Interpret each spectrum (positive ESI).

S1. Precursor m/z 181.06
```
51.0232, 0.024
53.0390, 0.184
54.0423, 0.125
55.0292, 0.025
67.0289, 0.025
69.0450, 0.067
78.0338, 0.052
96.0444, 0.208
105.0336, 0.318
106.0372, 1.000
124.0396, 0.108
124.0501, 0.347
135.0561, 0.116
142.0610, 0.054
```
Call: Small ions: 124.0501 C5H6N3O+, 124.0396 C6H6NO2+, 96.0444 C5H6NO+, 78.0338 C5H4N+, 69.0450 C3H5N2+, 53.0390 C4H5+. tR 330 s.

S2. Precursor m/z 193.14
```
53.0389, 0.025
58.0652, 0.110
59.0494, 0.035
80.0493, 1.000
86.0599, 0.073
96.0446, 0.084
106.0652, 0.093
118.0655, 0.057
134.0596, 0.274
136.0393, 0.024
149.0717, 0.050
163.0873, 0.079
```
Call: Unknown. tR 324 s.

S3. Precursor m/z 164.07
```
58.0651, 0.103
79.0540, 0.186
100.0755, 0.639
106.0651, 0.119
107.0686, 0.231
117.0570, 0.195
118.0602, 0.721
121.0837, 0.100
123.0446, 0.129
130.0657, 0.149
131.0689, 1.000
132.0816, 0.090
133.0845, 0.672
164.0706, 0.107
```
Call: Small ions: 106.0651 C7H8N+, 100.0755 C5H10NO+, 79.0540 C6H7+, 58.0651 C3H8N+. tR 336 s.

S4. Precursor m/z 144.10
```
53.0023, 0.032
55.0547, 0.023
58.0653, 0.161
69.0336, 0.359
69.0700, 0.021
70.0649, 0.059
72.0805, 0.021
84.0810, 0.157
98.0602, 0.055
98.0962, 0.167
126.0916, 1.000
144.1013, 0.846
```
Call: Small ions: 98.0962 C6H12N+, 98.0602 C5H8NO+, 70.0649 C4H8N+. tR 331 s.

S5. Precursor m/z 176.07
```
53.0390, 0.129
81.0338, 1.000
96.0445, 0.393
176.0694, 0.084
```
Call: Small ions: 96.0445 C5H6NO+, 81.0338 C5H5O+, 53.0390 C4H5+. tR 330 s.

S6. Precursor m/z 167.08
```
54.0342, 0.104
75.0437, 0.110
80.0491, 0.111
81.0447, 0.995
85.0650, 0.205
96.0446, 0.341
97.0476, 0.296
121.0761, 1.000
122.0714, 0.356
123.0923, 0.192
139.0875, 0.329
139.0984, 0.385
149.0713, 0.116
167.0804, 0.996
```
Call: Small ions: 122.0714 C6H8N3+, 121.0761 C7H9N2+, 96.0446 C5H6NO+, 85.0650 C5H9O+, 81.0447 C4H5N2+, 80.0491 C5H6N+, 75.0437 C3H7O2+, 54.0342 C3H4N+. tR 326 s.

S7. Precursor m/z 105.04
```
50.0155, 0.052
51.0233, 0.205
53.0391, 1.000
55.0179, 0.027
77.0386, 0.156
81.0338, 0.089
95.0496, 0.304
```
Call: Not annotated. tR 337 s.

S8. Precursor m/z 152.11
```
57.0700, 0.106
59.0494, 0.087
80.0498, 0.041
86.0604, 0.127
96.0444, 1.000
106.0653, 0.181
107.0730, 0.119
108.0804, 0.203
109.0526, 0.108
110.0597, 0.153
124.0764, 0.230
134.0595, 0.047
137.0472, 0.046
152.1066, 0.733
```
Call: No confident match or formula. tR 326 s.

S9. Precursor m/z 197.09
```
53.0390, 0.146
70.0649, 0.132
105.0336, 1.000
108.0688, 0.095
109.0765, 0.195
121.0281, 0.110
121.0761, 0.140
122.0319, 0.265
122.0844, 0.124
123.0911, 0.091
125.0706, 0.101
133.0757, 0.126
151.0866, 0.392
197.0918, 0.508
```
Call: Small ions: 133.0757 C8H9N2+, 125.0706 C6H9N2O+, 121.0281 C7H5O2+, 70.0649 C4H8N+, 53.0390 C4H5+. tR 332 s.

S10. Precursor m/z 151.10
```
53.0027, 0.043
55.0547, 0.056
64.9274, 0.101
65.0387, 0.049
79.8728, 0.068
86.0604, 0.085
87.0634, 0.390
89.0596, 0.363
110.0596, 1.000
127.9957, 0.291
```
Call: Small ions: 110.0596 C6H8NO+, 86.0604 C4H8NO+. tR 326 s.

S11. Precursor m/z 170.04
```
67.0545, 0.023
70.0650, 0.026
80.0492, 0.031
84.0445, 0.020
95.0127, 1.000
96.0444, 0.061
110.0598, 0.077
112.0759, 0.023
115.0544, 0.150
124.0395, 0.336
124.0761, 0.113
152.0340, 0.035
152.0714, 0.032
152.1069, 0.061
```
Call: Small ions: 110.0598 C6H8NO+, 96.0444 C5H6NO+, 95.0127 C5H3O2+. tR 334 s.

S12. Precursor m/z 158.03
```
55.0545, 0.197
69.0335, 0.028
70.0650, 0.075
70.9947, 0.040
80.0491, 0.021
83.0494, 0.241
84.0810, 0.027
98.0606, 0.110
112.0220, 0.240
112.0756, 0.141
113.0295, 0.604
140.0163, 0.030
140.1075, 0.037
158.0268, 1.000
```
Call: Unknown. tR 329 s.

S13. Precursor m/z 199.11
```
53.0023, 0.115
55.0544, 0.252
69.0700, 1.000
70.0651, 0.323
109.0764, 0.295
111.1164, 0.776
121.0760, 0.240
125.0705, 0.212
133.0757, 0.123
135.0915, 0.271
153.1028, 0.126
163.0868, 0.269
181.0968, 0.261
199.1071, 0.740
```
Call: Small ions: 133.0757 C8H9N2+, 111.1164 C8H15+, 109.0764 C6H9N2+, 69.0700 C5H9+, 55.0544 C4H7+. tR 332 s.

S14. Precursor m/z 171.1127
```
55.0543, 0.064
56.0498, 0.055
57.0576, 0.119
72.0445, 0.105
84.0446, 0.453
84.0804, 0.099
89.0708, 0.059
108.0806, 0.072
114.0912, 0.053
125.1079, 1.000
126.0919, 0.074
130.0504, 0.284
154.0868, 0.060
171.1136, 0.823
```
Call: Small ions: 114.0912 C6H12NO+, 108.0806 C7H10N+, 89.0708 C3H9N2O+, 84.0804 C5H10N+, 84.0446 C4H6NO+, 72.0445 C3H6NO+, 56.0498 C3H6N+, 55.0543 C4H7+. Commonly read as 84.0446 (glutamate or glutamine fragment), though other structures fit. tR 330 s.

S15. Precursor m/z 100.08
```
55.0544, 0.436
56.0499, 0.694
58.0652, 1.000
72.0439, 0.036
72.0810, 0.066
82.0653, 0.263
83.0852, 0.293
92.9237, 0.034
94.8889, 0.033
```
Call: Unassigned. tR 332 s.

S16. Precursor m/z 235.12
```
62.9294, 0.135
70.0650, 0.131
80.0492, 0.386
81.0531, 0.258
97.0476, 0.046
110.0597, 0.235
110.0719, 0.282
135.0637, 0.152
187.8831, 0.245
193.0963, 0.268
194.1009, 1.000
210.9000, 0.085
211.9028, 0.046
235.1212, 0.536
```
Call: Small ions: 110.0597 C6H8NO+, 80.0492 C5H6N+, 70.0650 C4H8N+. tR 337 s.

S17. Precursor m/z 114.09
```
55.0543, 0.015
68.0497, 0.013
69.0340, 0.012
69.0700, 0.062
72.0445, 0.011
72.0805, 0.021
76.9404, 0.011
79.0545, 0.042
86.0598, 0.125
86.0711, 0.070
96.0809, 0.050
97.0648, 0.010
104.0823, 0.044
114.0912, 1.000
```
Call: Small ions: 97.0648 C6H9O+, 96.0809 C6H10N+, 86.0711 C3H8N3+, 86.0598 C4H8NO+, 72.0805 C4H10N+, 72.0445 C3H6NO+, 69.0700 C5H9+, 68.0497 C4H6N+, 55.0543 C4H7+. tR 332 s.

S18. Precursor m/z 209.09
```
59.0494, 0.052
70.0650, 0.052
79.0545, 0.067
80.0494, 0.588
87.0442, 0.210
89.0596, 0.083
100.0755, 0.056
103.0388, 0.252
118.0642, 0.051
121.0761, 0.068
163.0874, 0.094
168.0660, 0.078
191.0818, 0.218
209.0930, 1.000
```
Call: Small ions: 103.0388 C4H7O3+, 100.0755 C5H10NO+, 89.0596 C4H9O2+, 87.0442 C4H7O2+, 80.0494 C5H6N+, 79.0545 C6H7+, 70.0650 C4H8N+, 59.0494 C3H7O+. tR 337 s.

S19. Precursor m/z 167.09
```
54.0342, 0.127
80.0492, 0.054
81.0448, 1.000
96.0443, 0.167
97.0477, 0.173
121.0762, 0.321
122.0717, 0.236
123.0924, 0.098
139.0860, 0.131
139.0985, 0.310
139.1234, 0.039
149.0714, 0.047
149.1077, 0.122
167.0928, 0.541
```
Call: Small ions: 54.0342 C3H4N+. tR 335 s.

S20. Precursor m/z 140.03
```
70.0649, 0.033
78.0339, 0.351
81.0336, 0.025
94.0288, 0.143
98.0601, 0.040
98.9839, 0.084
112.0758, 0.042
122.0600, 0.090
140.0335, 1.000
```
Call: Small ions: 81.0336 C5H5O+. tR 326 s.

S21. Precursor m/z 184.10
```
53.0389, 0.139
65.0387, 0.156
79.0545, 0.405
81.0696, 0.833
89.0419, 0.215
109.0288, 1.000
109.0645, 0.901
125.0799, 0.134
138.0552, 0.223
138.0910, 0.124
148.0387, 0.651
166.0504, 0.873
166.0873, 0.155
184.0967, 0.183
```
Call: Unknown. tR 328 s.

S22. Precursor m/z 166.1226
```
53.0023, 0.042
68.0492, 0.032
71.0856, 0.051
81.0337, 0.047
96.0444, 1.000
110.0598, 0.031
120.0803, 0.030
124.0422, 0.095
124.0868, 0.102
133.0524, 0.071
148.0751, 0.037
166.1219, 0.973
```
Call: Small ions: 124.0868 C6H10N3+, 96.0444 C5H6NO+, 71.0856 C5H11+. tR 330 s.

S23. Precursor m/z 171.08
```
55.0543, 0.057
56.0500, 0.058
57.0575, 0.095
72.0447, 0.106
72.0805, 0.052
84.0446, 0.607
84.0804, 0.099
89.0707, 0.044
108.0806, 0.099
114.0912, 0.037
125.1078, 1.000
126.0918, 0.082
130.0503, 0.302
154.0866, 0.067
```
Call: Small ions: 108.0806 C7H10N+, 55.0543 C4H7+. tR 328 s.

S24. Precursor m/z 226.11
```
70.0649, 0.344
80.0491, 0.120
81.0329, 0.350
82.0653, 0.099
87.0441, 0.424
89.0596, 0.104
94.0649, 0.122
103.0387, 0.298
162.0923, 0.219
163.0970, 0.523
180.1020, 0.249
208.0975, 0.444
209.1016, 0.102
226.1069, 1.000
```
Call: Small ions: 163.0970 C7H15O4+, 94.0649 C6H8N+, 89.0596 C4H9O2+, 82.0653 C5H8N+, 80.0491 C5H6N+, 70.0649 C4H8N+. Commonly read as 89.0596 (polyethylene glycol unit), 70.0649 (proline immonium), though other structures fit. tR 326 s.

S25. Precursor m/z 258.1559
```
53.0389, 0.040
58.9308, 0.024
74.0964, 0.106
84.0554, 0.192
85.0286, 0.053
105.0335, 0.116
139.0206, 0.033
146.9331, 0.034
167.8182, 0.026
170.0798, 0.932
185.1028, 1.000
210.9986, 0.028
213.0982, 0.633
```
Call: Small ions: 84.0554 C3H6N3+, 74.0964 C4H12N+. tR 325 s.

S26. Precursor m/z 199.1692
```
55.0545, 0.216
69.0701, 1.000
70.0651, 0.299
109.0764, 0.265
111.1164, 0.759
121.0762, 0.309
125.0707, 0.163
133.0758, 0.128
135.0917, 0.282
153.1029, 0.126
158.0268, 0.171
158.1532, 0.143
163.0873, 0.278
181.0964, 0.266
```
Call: Small ions: 111.1164 C8H15+, 69.0701 C5H9+, 55.0545 C4H7+. tR 333 s.

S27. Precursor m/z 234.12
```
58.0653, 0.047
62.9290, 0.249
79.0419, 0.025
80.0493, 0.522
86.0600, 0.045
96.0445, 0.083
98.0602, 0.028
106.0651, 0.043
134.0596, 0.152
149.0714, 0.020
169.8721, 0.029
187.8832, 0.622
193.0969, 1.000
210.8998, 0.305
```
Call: Small ions: 96.0445 C5H6NO+, 80.0493 C5H6N+. tR 334 s.

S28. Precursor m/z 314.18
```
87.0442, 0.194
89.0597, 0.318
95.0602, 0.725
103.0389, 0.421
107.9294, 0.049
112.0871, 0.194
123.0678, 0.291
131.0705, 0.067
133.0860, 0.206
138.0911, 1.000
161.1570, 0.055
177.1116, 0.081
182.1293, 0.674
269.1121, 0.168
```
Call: Small ions: 138.0911 C8H12NO+, 133.0860 C6H13O3+, 131.0705 C6H11O3+, 112.0871 C5H10N3+, 103.0389 C4H7O3+, 95.0602 C5H7N2+, 89.0597 C4H9O2+, 87.0442 C4H7O2+. Commonly read as 133.0860 (polyethylene glycol unit), 89.0597 (polyethylene glycol unit), though other structures fit. tR 337 s.

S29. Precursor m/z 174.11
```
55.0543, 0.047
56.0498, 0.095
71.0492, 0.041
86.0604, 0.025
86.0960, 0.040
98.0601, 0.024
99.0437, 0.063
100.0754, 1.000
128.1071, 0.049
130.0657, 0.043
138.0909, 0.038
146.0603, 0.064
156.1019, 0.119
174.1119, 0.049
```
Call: Small ions: 100.0754 C5H10NO+. tR 324 s.

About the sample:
Sample origin: Homo sapiens
Acquired on: Q Exactive
Preparation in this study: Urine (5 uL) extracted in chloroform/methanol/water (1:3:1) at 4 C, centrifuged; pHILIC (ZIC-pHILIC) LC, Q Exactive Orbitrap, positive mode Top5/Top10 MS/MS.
Material: urine
Smoking: ExSmoker
Extract: chloroform/methanol/water (1:3:1)
Clinical group: resistant hypertension patients
Method: pHILIC, Q Exactive, positive mode MS/MS
Study: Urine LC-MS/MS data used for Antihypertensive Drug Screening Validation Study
